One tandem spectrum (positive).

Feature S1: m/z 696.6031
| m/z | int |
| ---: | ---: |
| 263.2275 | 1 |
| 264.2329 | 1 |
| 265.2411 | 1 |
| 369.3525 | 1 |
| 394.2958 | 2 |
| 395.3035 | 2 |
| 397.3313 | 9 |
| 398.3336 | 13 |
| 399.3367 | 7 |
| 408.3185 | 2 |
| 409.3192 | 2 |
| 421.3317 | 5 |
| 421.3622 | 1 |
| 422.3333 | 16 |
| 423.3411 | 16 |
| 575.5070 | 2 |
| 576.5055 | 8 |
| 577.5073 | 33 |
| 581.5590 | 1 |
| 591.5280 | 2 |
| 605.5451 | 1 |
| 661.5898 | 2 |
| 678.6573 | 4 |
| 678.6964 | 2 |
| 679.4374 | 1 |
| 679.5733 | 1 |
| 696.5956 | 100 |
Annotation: Tentative composition C42H80NO6+. The selected precursor is its M+2 isotope peak. Eluted at 524 s.

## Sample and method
Source: Mus musculus
Enos background: +/+
Genotype: db/db
Health: diabetic
Material: sciatic nerve
Title: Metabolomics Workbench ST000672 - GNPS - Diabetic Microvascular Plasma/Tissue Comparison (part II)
